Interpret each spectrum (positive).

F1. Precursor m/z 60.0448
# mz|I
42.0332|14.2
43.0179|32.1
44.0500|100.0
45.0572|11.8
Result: The ion is C2H6NO+.

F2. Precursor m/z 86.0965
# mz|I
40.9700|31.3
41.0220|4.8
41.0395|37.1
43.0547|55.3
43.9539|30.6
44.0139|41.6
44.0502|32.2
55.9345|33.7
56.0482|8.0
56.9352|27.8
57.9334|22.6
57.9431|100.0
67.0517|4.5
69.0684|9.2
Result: Best ion formula, uncertain: C5H12N+. The call may need more than this one scan. Much of the strong signal is not assigned to this ion.

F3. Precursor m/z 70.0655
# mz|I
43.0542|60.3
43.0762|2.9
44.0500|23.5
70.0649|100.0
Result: The ion is C4H8N+. This scan alone may not settle the call.
Peaks:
m/z 70.0649 C4H8N+ (precursor)
m/z 44.0500 C2H6N+ (C2H2 lost)
m/z 43.0542 C3H7+ (HCN lost)

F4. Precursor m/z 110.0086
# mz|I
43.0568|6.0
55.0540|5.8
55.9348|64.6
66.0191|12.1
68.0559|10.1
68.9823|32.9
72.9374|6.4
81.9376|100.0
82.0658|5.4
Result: Reads as inorganic or metal-containing ion.

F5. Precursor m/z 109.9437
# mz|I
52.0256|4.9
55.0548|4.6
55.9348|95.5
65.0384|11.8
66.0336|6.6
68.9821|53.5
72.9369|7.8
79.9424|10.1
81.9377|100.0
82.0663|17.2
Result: Reads as inorganic or metal-containing ion.

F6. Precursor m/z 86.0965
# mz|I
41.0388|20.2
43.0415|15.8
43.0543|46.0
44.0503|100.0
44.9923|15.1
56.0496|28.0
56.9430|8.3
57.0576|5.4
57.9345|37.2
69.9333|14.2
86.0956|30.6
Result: C5H12N+; most likely C5H11N as [M+H]+. No structure assigned.
Peaks:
m/z 86.0956 C5H12N+ (precursor)
m/z 56.0496 C3H6N+ (C2H6 lost)
m/z 44.0503 C2H6N+ (C3H6 lost)
m/z 43.0543 C3H7+ (C2H5N lost)
m/z 41.0388 C3H5+ (C2H7N lost)
Candidates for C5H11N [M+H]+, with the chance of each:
0.05 1-propylaziridine, CCCN1CC1
0.05 3-methylbutan-1-imine, CC(C)CC=N
0.04 pentan-2-imine, CCCC(C)=N
0.86 other

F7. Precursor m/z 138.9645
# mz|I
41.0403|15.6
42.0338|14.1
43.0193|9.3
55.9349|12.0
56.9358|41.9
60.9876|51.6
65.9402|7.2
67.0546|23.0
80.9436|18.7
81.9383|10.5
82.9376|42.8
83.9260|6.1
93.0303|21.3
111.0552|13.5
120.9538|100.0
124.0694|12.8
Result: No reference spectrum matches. No formula scored well. Mass differences fit H2O to 120.9538.

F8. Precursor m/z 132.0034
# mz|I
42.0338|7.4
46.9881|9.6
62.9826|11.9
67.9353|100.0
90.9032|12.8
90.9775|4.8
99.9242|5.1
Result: Reads as inorganic or metal-containing ion.

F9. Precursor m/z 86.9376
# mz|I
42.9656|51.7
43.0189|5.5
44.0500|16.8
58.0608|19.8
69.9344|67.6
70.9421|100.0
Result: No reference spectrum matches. No formula scored well.

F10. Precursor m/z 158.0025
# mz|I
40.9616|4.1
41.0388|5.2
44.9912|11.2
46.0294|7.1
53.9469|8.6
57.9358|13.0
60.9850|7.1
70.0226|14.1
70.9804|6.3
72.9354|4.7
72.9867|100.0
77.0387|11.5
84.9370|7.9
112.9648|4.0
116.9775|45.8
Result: Reads as inorganic or metal-containing ion.

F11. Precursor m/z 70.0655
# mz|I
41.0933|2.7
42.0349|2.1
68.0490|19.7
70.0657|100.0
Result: The ion is C4H8N+.

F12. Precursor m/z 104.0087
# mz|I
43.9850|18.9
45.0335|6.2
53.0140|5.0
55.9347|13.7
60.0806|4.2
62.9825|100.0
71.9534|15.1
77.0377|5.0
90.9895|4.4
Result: Reads as inorganic or metal-containing ion.

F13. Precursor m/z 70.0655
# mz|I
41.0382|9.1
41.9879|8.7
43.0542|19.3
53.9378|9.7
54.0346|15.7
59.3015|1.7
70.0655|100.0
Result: Best ion formula, uncertain: C4H8N+. The call may need more than this one scan.
Peaks:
m/z 70.0655 C4H8N+ (precursor)
m/z 54.0346 C3H4N+ (CH4 lost)
m/z 43.0542 C3H7+ (HCN lost)
m/z 41.0382 C3H5+ (CH3N lost)

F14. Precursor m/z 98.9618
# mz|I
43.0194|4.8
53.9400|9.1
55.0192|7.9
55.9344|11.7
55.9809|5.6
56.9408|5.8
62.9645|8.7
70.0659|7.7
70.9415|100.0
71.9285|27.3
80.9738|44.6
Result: Reads as inorganic or metal-containing ion.

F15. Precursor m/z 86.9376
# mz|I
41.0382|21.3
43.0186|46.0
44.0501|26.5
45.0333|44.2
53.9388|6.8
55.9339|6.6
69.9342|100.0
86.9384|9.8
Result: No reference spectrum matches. No formula scored well.

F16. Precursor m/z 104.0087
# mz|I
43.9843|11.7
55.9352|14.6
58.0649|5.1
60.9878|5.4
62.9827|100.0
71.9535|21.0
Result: Reads as inorganic or metal-containing ion.

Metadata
Species: Homo sapiens
MS platform: 6545 Q-TOF LC/MS
Project: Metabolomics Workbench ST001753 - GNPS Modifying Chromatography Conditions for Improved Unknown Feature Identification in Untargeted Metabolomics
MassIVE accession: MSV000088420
